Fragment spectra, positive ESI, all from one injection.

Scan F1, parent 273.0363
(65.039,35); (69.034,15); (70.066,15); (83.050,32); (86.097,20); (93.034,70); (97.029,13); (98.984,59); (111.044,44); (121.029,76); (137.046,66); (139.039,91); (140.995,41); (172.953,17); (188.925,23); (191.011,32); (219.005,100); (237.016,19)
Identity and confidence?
Neutral losses: 2 H2O to 237.016, 3 H2O to 219.005, C5H8O4 to 140.995. Fragments with one fitting formula: 111.044 C6H7O2+, 97.029 C5H5O2+, 93.034 C6H5O+, 83.050 C5H7O+, 70.066 C4H8N+, 69.034 C4H5O+, 65.039 C5H5+. Possible markers: 70.066 (proline immonium). Formula: undetermined. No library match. It comes off at 0.5 min.

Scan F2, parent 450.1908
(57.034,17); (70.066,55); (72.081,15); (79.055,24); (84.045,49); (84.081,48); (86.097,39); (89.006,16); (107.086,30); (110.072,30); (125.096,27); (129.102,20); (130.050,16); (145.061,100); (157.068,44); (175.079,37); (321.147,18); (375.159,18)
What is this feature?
Fragments with one fitting formula: 145.061 C5H9N2O3+, 130.050 C5H8NO3+, 129.102 C6H13N2O+, 125.096 C8H13O+, 110.072 C5H8N3+, 107.086 C8H11+, 86.097 C5H12N+, 84.081 C5H10N+, 84.045 C4H6NO+, 79.055 C6H7+, 72.081 C4H10N+, 70.066 C4H8N+, 57.034 C3H5O+. Possible markers: 110.072 (histidine immonium), 84.081 (lysine or pipecolate immonium), 84.045 (glutamate or glutamine fragment). Formula: undetermined. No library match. It comes off at 2.1 min.

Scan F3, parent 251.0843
(67.055,5) C5H7+; (69.071,5) C5H9+; (70.929,5); (79.055,4) C6H7+; (81.070,5) C6H9+; (84.960,5); (93.070,5) C7H9+; (95.086,5) C7H11+; (97.065,5) C6H9O+; (104.998,5); (120.081,4) C8H10N+; (121.101,4) C9H13+; (137.046,36); (188.924,6); (194.941,7); (205.079,23) C11H13N2S+ (loss of CH2O2); (233.074,44) C12H13N2OS+ (loss of H2O); (251.085,100) C12H15N2O2S+ (precursor)
What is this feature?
C12H15N2O2S+; most likely C12H14N2O2S as [M+H]+. No structure assigned. A better scan would help confirm this. It comes off at 1.6 min.

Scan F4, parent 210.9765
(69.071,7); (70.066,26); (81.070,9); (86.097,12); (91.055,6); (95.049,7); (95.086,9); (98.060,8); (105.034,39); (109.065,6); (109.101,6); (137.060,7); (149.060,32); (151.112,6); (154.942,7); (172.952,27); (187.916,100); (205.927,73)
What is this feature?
Formula: undetermined. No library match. It comes off at 0.6 min.

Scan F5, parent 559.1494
(137.046,11) C5H5N4O+; (159.028,100); (291.069,71)
What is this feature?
[2M+Na]+ of C10H12N4O5; best candidate, uncertain: Inosine, O=c1nc[nH]c2c1ncn2C1OC(CO)C(O)C1O. This ion alone may not settle the call. It comes off at 0.4 min.

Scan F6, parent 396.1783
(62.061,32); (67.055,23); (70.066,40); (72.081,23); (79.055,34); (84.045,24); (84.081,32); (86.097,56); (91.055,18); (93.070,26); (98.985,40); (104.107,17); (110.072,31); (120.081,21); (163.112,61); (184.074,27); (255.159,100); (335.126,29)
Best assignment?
Formula candidates: C16H31NO8P+ (95% of fragment height). Top candidate: [M+H]+ of C16H30NO8P. Assuming C16H31NO8P+: main product ions: 335.126 C14H24O7P+, 255.159 C14H23O4+, 184.074 C5H15NO4P+, 163.112 C11H15O+, 120.081 C8H10N+, 104.107 C5H14NO+, 98.985 H4O4P+, 93.070 C7H9+, 91.055 C7H7+, 86.097 C5H12N+, 84.081 C5H10N+, 84.045 C4H6NO+, 79.055 C6H7+, 72.081 C4H10N+, 70.066 C4H8N+, 67.055 C5H7+, 62.061 C2H8NO+. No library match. It comes off at 2.3 min.

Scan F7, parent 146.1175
(60.056,7); (60.082,28) C3H10N+ (loss of C4H6O2); (72.081,14) C4H10N+ (loss of C3H6O2); (86.061,23) C4H8NO+ (loss of C3H8O); (87.045,100) C4H7O2+ (loss of C3H9N); (104.071,7) C4H10NO2+ (loss of C3H6); (111.056,4); (112.112,4); (128.082,4); (146.117,44) C7H16NO2+ (precursor)
Annotation?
[M]+ of C7H16NO2; best candidate, uncertain: Deoxycarnitine, C[N+](C)(C)CCCC(=O)O. It comes off at 0.3 min.
Structure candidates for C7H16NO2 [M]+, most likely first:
Deoxycarnitine, C[N+](C)(C)CCCC(=O)O: 60%
Acetylcholine, CC(=O)OCC[N+](C)(C)C: 10%
not listed: 30%

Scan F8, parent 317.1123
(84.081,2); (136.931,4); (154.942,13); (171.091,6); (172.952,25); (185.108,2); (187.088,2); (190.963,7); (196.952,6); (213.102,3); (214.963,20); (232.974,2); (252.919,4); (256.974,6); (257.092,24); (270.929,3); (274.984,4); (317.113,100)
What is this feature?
Neutral losses: C2H4O2 to 257.092. Fragments with one fitting formula: 171.091 C11H11N2+, 84.081 C5H10N+. Formula: undetermined. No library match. It comes off at 0.7 min.

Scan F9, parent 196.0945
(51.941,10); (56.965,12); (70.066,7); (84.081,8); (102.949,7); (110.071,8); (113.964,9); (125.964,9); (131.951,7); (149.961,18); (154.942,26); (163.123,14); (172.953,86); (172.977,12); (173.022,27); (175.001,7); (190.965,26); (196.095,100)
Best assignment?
Fragments with one fitting formula: 84.081 C5H10N+, 70.066 C4H8N+. Formula: undetermined. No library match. It comes off at 2.0 min.

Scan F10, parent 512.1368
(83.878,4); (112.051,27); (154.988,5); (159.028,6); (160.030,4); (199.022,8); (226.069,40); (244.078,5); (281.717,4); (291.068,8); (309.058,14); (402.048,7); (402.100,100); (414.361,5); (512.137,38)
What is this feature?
Tentative composition C20H27NNaO13+. It comes off at 0.6 min.

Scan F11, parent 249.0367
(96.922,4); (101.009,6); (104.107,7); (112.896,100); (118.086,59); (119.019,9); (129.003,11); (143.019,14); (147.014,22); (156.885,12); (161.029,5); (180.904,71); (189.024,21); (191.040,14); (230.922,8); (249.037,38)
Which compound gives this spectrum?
Formula: undetermined. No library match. It comes off at 0.3 min.

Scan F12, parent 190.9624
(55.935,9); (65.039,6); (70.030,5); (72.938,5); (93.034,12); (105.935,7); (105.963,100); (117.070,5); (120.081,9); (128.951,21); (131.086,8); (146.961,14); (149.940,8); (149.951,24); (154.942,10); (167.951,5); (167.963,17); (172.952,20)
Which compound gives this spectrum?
Reads as inorganic or metal-containing ion. It comes off at 0.7 min.

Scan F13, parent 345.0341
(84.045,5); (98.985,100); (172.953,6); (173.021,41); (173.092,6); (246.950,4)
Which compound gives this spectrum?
Fragments with one fitting formula: 84.045 C4H6NO+. Formula: undetermined. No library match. It comes off at 0.6 min.

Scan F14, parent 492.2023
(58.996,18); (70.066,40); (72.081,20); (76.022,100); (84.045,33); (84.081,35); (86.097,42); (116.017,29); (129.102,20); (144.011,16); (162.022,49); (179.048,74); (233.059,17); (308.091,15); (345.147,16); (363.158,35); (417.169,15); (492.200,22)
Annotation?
Fragments with one fitting formula: 129.102 C6H13N2O+, 86.097 C5H12N+, 84.081 C5H10N+, 84.045 C4H6NO+, 72.081 C4H10N+, 70.066 C4H8N+. Possible markers: 84.081 (lysine or pipecolate immonium), 84.045 (glutamate or glutamine fragment), 70.066 (proline immonium). Formula: undetermined. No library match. It comes off at 2.2 min.

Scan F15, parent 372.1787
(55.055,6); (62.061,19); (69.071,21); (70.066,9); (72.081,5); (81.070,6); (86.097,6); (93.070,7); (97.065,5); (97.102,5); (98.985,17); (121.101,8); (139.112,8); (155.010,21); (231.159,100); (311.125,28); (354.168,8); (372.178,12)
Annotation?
Fragments with one fitting formula: 121.101 C9H13+, 97.065 C6H9O+, 93.070 C7H9+, 86.097 C5H12N+, 81.070 C6H9+, 70.066 C4H8N+, 69.071 C5H9+, 62.061 C2H8NO+, 55.055 C4H7+. Formula candidates: C19H27NNaO5+ (97% of fragment height). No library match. It comes off at 2.3 min.

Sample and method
Sample origin: Golden Syrian hamster
Mass spectrometer: Q Exactive Plus
Study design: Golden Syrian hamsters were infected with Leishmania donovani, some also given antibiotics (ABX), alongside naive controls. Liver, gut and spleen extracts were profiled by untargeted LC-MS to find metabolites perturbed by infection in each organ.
Material: liver
Treatment: antibiotics
Method: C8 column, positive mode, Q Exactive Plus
Health: uninfected
Dataset: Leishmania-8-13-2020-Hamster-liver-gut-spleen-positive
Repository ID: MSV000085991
